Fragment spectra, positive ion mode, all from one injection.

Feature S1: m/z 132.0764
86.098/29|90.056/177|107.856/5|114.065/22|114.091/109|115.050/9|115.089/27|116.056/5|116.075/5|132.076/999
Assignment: [M+H]+ of C4H9N3O2; best candidate, uncertain: Creatine, CN(CC(=O)O)C(=N)N. Likely class: Carboxylic acids and derivatives. Confidence 0.67. Elutes at 17 s.
Chance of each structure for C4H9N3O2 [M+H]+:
- 0.67 Creatine, CN(CC(=O)O)C(=N)N
- 0.03 2-carbamimidamidopropanoic acid, CC(NC(=N)N)C(=O)O
- 0.30 something else
Peak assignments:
- m/z 132.076 precursor
- m/z 115.050 C4H7N2O2+ (loss of NH3)
- m/z 114.065 C4H8N3O+ (loss of H2O)
- m/z 90.056 C3H8NO2+ (loss of CH2N2)

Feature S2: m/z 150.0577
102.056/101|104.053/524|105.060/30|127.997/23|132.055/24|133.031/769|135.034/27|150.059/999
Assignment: [M+H]+ of C5H11NO2S, probably Methionine, CSCCC(N)C(=O)O. Likely class: Carboxylic acids and derivatives. Confidence 0.90. Elutes at 22 s.
Chance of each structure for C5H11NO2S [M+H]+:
- 0.90 Methionine, CSCCC(N)C(=O)O
- 0.10 something else
Peak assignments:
- m/z 150.059 precursor
- m/z 133.031 C5H9O2S+ (loss of NH3)
- m/z 104.053 C4H10NS+ (loss of CH2O2)
- m/z 102.056 C4H8NO2+ (loss of CH4S)

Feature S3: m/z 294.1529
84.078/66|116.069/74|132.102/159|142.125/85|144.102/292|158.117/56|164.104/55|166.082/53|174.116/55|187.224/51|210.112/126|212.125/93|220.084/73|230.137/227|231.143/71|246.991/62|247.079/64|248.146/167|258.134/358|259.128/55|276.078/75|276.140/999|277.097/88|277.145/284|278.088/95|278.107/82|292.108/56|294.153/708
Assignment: Likely formula C12H23NO7 ([M+H]+, ion C12H24NO7+). Confidence 0.80. Elutes at 22 s.
Peak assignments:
- m/z 294.153 precursor
- m/z 276.140 C12H22NO6+ (loss of H2O)
- m/z 258.134 C12H20NO5+ (loss of 2 H2O)
- m/z 248.146 C11H22NO5+ (loss of CH2O2)
- m/z 230.137 C11H20NO4+ (loss of CH2O2 + H2O)
- m/z 210.112 C11H16NO3+ (loss of CH8O4)
- m/z 158.117 C8H16NO2+
- m/z 144.102 C7H14NO2+
- m/z 132.102 C6H14NO2+
- m/z 116.069 C5H10NO2+

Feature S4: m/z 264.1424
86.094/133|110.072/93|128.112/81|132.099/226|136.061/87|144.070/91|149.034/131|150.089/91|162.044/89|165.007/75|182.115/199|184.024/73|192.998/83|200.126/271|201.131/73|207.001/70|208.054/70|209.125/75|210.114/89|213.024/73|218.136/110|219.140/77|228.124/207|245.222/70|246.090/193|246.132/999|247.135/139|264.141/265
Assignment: Likely formula C11H21NO6 ([M+H]+, ion C11H22NO6+). Likely class: Carboxylic acids and derivatives. This scan alone may not settle the call. Confidence 0.92. Elutes at 23 s.
Chance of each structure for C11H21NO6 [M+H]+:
- 0.17 CC(C)CC(NCC(=O)C(O)C(O)CO)C(=O)O
- 0.05 CC(C)CC(NCC1(O)OCC(O)C1O)C(=O)O (in silico)
- 0.78 something else
Peak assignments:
- m/z 264.141 precursor
- m/z 246.132 C11H20NO5+ (loss of H2O)
- m/z 218.136 C10H20NO4+ (loss of CH2O2)
- m/z 200.126 C10H18NO3+ (loss of CH2O2 + H2O)
- m/z 182.115 C10H16NO2+ (loss of CH6O4)
- m/z 136.061 C4H10NO4+

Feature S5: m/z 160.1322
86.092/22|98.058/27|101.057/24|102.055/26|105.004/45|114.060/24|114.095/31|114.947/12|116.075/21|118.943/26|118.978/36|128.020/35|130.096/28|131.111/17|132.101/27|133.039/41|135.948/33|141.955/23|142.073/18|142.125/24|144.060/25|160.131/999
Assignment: Tentative composition C8H18NO2+. Elutes at 23 s.

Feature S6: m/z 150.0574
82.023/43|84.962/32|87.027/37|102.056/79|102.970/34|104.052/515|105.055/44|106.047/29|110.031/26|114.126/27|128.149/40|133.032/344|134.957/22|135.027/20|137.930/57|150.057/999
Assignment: [M+H]+ of C5H11NO2S, probably Methionine, CSCCC(N)C(=O)O. Likely class: Carboxylic acids and derivatives. This scan alone may not settle the call. Confidence 0.81. Elutes at 23 s.
Chance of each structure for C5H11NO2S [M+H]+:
- 0.81 Methionine, CSCCC(N)C(=O)O
- 0.19 something else
Peak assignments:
- m/z 150.057 precursor
- m/z 133.032 C5H9O2S+ (loss of NH3)
- m/z 104.052 C4H10NS+ (loss of CH2O2)
- m/z 102.056 C4H8NO2+ (loss of CH4S)
- m/z 87.027 C4H7S+ (loss of CH5NO2)

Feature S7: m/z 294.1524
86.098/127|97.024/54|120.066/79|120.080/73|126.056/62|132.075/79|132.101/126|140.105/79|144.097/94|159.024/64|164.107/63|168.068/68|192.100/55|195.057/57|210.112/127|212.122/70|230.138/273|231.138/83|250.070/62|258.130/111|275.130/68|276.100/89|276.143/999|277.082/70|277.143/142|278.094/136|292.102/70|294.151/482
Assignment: Tentative composition C12H24NO7+. Confidence 0.64. Elutes at 24 s.
Peak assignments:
- m/z 294.151 precursor
- m/z 276.143 C12H22NO6+ (loss of H2O)
- m/z 258.130 C12H20NO5+ (loss of 2 H2O)
- m/z 230.138 C11H20NO4+ (loss of CH2O2 + H2O)
- m/z 210.112 C11H16NO3+ (loss of CH8O4)
- m/z 192.100 C11H14NO2+
- m/z 164.107 C10H14NO+
- m/z 132.101 C6H14NO2+
- m/z 126.056 C6H8NO2+
- m/z 120.080 C8H10N+

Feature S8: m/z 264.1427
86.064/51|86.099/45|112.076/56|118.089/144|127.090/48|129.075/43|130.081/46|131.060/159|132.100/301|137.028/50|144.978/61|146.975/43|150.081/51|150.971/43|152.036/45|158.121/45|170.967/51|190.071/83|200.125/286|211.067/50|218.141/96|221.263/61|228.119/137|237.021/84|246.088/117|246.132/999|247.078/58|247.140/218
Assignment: Likely formula C11H21NO6 ([M+H]+, ion C11H22NO6+). Likely class: Carboxylic acids and derivatives. This scan alone may not settle the call. Confidence 0.92. Elutes at 24 s.
Chance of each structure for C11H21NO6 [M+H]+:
- 0.17 CC(C)CC(NCC(=O)C(O)C(O)CO)C(=O)O
- 0.05 CC(C)CC(NCC1(O)OCC(O)C1O)C(=O)O (in silico)
- 0.78 something else
Peak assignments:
- m/z 246.132 C11H20NO5+ (loss of H2O)
- m/z 190.071 C7H12NO5+ (loss of C4H10O)
- m/z 112.076 C6H10NO+

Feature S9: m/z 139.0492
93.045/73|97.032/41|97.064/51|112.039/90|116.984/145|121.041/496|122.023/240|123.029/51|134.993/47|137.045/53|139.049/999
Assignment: Composition C6H7N2O2+; not identified further. This scan alone may not settle the call. Elutes at 25 s.

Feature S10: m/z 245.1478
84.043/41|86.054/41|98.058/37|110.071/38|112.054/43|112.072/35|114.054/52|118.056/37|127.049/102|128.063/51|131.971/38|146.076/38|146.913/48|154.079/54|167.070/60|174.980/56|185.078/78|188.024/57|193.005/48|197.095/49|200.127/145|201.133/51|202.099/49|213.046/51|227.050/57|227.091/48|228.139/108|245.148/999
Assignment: Precursor loses CH3NO to 200.127. No formula scored well. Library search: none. Elutes at 25 s.

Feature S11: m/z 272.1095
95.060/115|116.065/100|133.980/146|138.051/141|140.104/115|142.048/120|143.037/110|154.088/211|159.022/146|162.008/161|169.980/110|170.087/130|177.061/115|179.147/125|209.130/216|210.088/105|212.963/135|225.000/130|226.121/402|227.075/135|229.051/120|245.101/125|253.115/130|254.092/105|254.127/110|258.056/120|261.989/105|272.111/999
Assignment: Composition C10H19NNaO6+; not identified further. Another ion of the same compound would help confirm this. Much of the strong signal is not assigned to this ion. Elutes at 25 s.

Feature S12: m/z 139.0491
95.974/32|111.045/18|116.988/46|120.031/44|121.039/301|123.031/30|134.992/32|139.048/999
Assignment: Likely formula C6H6N2O2 ([M+H]+, ion C6H7N2O2+). This scan alone may not settle the call. Confidence 0.89. Elutes at 25 s.
Chance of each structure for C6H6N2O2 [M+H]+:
- 0.29 Urocanic acid, O=C(O)C=Cc1cnc[nH]1
- 0.71 something else
Peak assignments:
- m/z 139.048 precursor
- m/z 121.039 C6H5N2O+ (loss of H2O)

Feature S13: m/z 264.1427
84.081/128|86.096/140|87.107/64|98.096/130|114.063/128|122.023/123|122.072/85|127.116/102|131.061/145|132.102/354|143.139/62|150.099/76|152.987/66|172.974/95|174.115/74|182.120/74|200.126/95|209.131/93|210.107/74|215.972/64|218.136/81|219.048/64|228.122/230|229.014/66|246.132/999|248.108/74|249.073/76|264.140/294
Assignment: Tentative composition C11H22NO6+. Confidence 0.57. Elutes at 26 s.
Peak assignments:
- m/z 264.140 precursor
- m/z 246.132 C11H20NO5+ (loss of H2O)
- m/z 228.122 C11H18NO4+ (loss of 2 H2O)
- m/z 218.136 C10H20NO4+ (loss of CH2O2)
- m/z 200.126 C10H18NO3+ (loss of CH2O2 + H2O)
- m/z 132.102 C6H14NO2+
- m/z 122.023 C6H4NO2+
- m/z 98.096 C6H12N+
- m/z 86.096 C5H12N+
- m/z 84.081 C5H10N+

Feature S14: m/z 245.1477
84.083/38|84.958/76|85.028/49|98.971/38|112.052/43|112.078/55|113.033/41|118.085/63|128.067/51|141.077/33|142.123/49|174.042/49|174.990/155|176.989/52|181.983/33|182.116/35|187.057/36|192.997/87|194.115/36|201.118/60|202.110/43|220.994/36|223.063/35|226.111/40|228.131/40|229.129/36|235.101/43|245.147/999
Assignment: Fragments with one fitting formula: 142.123 C8H16NO+, 118.085 C5H12NO2+, 113.033 C4H5N2O2+. No formula scored well. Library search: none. Elutes at 26 s.

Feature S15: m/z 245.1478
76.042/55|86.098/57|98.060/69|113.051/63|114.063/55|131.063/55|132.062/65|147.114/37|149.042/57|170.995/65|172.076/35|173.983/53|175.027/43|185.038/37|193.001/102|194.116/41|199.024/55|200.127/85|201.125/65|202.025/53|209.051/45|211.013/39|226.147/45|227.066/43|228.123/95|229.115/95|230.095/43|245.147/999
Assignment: Tentative composition C11H21N2O4+. The call may need more than this one scan. Elutes at 27 s.

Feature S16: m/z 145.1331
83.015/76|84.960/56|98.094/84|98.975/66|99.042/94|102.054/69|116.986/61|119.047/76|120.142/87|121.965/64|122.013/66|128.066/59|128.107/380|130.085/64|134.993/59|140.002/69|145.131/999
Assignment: Precursor loses NH3 to 128.107. Fragments with one fitting formula: 128.107 C7H14NO+. Formula candidates: C7H17N2O+ (13% of fragment height). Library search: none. Elutes at 27 s.

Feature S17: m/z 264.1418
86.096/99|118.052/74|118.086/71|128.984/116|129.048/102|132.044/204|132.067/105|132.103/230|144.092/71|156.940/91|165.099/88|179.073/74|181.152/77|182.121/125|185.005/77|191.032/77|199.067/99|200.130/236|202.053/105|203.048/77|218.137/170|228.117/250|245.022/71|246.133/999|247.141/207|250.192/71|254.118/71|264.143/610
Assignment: Likely formula C11H21NO6 ([M+H]+, ion C11H22NO6+). Likely class: Carboxylic acids and derivatives. This scan alone may not settle the call. Confidence 0.91. Elutes at 28 s.
Chance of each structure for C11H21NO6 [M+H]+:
- 0.17 CC(C)CC(NCC(=O)C(O)C(O)CO)C(=O)O
- 0.05 CC(C)CC(NCC1(O)OCC(O)C1O)C(=O)O (in silico)
- 0.78 something else
Peak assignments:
- m/z 264.143 precursor
- m/z 246.133 C11H20NO5+ (loss of H2O)
- m/z 218.137 C10H20NO4+ (loss of CH2O2)
- m/z 132.044 C8H6NO+
- m/z 118.086 C5H12NO2+
- m/z 86.096 C5H12N+

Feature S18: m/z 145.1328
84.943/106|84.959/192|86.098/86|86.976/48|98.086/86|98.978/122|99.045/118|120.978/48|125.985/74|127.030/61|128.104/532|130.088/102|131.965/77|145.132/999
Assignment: Tentative composition C7H17N2O+. Elutes at 28 s.

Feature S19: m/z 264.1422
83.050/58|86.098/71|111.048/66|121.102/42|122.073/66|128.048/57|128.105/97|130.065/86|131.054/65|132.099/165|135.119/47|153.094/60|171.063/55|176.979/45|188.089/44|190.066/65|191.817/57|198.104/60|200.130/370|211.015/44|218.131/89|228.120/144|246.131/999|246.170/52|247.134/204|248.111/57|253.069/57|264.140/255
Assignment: Likely formula C11H21NO6 ([M+H]+, ion C11H22NO6+). Likely class: Carboxylic acids and derivatives. This scan alone may not settle the call. Confidence 0.92. Elutes at 29 s.
Chance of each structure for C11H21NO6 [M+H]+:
- 0.17 CC(C)CC(NCC(=O)C(O)C(O)CO)C(=O)O
- 0.05 CC(C)CC(NCC1(O)OCC(O)C1O)C(=O)O (in silico)
- 0.78 something else
Peak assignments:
- m/z 264.140 precursor
- m/z 248.111 C10H18NO6+ (loss of CH4)
- m/z 246.131 C11H20NO5+ (loss of H2O)
- m/z 228.120 C11H18NO4+ (loss of 2 H2O)
- m/z 130.065 C9H8N+
- m/z 128.105 C7H14NO+
- m/z 128.048 C9H6N+
- m/z 121.102 C9H13+
- m/z 83.050 C5H7O+

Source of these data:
Organism or sample type: Mus musculus
Instrument: maXis
Preparation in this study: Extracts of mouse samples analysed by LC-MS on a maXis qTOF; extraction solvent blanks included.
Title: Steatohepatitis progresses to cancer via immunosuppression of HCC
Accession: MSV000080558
